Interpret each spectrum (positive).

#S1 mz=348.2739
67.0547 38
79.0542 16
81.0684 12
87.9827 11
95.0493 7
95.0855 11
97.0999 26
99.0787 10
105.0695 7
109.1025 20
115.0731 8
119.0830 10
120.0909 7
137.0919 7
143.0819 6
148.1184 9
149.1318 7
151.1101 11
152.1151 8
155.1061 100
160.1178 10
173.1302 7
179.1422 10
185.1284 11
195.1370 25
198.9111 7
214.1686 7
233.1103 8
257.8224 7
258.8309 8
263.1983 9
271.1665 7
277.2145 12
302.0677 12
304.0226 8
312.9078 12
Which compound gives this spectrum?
Ion C18H38NO5+, likely [M+NH4]+ of C18H34O5; structure open.
Peaks:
179.1422 C12H19O+
155.1061 C9H15O2+
149.1318 C11H17+
105.0695 C8H9+
95.0855 C7H11+
95.0493 C6H7O+
79.0542 C6H7+
67.0547 C5H7+

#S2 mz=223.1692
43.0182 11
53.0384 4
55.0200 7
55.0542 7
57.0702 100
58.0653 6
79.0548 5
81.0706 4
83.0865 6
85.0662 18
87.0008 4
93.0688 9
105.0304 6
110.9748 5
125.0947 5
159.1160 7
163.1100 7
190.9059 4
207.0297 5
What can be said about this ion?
Ion C14H23O2+, likely [M+H]+ of C14H22O2; structure open.
Peaks:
159.1160 C12H15+ loss of C2H8O2
93.0688 C7H9+
81.0706 C6H9+
79.0548 C6H7+
57.0702 C4H9+
55.0542 C4H7+
53.0384 C4H5+
43.0182 C2H3O+

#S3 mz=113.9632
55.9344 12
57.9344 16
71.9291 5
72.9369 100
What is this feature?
Likely inorganic or metal-containing ion.

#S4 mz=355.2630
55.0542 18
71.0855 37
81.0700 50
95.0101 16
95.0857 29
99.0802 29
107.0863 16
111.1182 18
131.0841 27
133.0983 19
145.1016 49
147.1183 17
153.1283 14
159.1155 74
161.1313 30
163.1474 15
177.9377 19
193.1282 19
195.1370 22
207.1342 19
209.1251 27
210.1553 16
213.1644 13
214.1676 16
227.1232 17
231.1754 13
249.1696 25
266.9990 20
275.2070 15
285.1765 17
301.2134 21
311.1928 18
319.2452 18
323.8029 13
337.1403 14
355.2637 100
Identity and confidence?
Ion formula probably C24H35O2+.

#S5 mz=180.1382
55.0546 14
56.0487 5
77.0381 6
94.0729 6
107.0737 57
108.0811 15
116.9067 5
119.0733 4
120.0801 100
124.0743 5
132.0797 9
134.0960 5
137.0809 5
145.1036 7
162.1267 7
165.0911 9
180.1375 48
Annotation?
Ion formula probably C11H18NO+. This spectrum alone may not be enough to confirm it.
Peaks:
180.1375 C11H18NO+ (precursor)
162.1267 C11H16N+ loss of H2O
134.0960 C9H12N+ loss of C2H6O
132.0797 C9H10N+ loss of C2H8O
120.0801 C8H10N+ loss of C3H8O
108.0811 C7H10N+ loss of C4H8O
107.0737 C7H9N+•
77.0381 C6H5+
56.0487 C3H6N+
55.0546 C4H7+

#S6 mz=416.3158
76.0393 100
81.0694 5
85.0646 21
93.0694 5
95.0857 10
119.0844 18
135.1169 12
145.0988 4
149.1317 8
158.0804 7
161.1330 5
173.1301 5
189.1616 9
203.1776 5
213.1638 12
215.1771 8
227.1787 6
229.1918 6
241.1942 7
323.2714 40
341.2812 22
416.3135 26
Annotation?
[M+H-H2O]+ of C26H43NO4, probably Glycolithocholic acid, CC(CCC(=O)NCC(=O)O)C1CCC2C3CCC4CC(O)CCC4(C)C3CCC12C.
Candidates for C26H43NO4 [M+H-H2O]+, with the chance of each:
Glycolithocholic acid, CC(CCC(=O)NCC(=O)O)C1CCC2C3CCC4CC(O)CCC4(C)C3CCC12C: 0.80
not listed: 0.20
Peaks:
416.3135 C26H42NO3+ (precursor)
241.1942 C18H25+
227.1787 C17H23+
213.1638 C16H21+
161.1330 C12H17+
158.0804 C7H12NO3+
149.1317 C11H17+
135.1169 C10H15+
119.0844 C9H11+
95.0857 C7H11+
93.0694 C7H9+
85.0646 C5H9O+
81.0694 C6H9+
76.0393 C2H6NO2+

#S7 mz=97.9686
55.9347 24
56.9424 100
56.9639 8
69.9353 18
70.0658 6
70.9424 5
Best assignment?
Likely inorganic or metal-containing ion.

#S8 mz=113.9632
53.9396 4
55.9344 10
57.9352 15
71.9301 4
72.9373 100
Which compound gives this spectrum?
Likely inorganic or metal-containing ion.

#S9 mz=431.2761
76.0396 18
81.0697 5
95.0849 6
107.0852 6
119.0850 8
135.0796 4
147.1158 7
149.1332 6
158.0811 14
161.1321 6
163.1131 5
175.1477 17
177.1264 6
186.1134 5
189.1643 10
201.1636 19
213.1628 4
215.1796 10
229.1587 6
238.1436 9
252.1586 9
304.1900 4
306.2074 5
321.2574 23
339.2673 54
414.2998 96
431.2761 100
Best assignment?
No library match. No formula scored well. By mass alone: 161.1321 C12H17+, 158.0811 C7H12NO3+, 119.0850 C9H11+, 107.0852 C8H11+, 95.0849 C7H11+, 76.0396 C2H6NO2+.

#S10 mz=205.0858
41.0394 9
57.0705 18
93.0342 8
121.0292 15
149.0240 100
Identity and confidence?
Tentatively Monobutyl phthalate, CCCCOC(=O)c1ccccc1C(=O)O (C12H14O4, [M+H-H2O]+). This spectrum alone may not be enough to confirm it.
Candidates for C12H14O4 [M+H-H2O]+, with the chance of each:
Monobutyl phthalate, CCCCOC(=O)c1ccccc1C(=O)O: 0.50
not listed: 0.50
Peaks:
149.0240 C8H5O3+ loss of C4H8
121.0292 C7H5O2+ loss of C5H8O
93.0342 C6H5O+
57.0705 C4H9+
41.0394 C3H5+

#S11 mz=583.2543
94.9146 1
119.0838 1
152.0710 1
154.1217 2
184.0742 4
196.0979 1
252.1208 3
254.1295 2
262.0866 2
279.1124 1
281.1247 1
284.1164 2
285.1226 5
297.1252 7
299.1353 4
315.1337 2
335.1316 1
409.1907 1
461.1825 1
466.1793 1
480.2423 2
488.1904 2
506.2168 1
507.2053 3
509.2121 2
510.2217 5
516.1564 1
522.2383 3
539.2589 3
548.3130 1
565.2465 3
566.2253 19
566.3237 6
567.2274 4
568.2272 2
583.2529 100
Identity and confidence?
Ion formula probably C33H35N4O6+.

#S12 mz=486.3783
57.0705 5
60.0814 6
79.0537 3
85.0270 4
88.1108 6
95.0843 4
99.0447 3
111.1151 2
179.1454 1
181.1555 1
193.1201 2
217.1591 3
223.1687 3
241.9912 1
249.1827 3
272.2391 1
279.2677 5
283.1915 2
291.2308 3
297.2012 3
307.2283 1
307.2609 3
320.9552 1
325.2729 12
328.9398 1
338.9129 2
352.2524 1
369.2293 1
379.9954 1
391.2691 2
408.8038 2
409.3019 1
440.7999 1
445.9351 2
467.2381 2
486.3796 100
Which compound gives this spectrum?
Ion formula probably C27H52NO6+.

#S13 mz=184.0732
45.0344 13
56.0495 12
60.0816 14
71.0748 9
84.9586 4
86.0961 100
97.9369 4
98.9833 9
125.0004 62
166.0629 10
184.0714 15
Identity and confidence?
Ion formula probably C5H15NO4P+. This spectrum alone may not be enough to confirm it.
Peaks:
184.0714 C5H15NO4P+ (precursor)
166.0629 C5H13NO3P+ loss of H2O
125.0004 C2H6O4P+ loss of C3H9N
98.9833 H4O4P+ loss of C5H11N
86.0961 C5H12N+ loss of H3PO4
60.0816 C3H10N+
56.0495 C3H6N+
45.0344 C2H5O+

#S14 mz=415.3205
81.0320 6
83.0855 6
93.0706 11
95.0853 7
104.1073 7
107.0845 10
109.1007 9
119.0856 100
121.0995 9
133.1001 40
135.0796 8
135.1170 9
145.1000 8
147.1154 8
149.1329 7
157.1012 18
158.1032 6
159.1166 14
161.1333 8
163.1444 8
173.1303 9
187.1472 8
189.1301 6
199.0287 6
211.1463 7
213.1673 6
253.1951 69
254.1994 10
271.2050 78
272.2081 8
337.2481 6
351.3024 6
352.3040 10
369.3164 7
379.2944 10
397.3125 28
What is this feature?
Ion C27H43O3+, likely [M+H]+ of C27H42O3; structure open. Class: Steroids and steroid derivatives.
Candidates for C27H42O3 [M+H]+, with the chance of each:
Pseudodiosgenin, CC1=C(CCC(C)CO)OC2CC3C4CC=C5CC(O)CCC5(C)C4CCC3(C)C12: 0.29
diosgenin, CC1CCC2(OC1)OC1CC3C4CC=C5CC(O)CCC5(C)C4CCC3(C)C1C2C: 0.17
CC(C)CCCC1C(=O)OCC23CCC4C(CC=C5CC(O)CCC54C)C2CCC13: 0.14
CC1CCC2(OC1)OC1CC3C4CC=C5CC(O)CCC5(C)C4CCC3C1(C)C2C: 0.04
not listed: 0.36
Peaks:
271.2050 C19H27O+
253.1951 C19H25+
187.1472 C14H19+
159.1166 C12H15+
157.1012 C12H13+
149.1329 C11H17+
145.1000 C11H13+
135.1170 C10H15+
135.0796 C9H11O+
133.1001 C10H13+
119.0856 C9H11+
109.1007 C8H13+
107.0845 C8H11+
95.0853 C7H11+
93.0706 C7H9+
83.0855 C6H11+

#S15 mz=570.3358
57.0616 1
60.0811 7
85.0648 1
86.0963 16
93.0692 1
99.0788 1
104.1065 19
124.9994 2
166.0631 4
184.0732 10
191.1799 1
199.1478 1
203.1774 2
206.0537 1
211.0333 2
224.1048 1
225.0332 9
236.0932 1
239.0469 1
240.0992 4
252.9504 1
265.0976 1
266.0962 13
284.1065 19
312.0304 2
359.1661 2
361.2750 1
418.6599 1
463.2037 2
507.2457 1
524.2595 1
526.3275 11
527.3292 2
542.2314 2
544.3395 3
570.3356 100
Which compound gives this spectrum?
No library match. No formula scored well. By mass alone: 104.1065 C5H14NO+, 86.0963 C5H12N+, 60.0811 C3H10N+. Often a marker: 104.1065 (choline); isomers are possible.

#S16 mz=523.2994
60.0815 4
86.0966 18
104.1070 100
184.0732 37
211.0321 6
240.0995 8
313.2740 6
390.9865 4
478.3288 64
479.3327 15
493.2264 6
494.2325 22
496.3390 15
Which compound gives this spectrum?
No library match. No formula scored well. By mass alone: 104.1070 C5H14NO+, 86.0966 C5H12N+. Often a marker: 104.1070 (choline); isomers are possible.

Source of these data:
Species: Homo sapiens
Mass spectrometer: 6545 Q-TOF LC/MS
Dose: 05 uL injection
Study: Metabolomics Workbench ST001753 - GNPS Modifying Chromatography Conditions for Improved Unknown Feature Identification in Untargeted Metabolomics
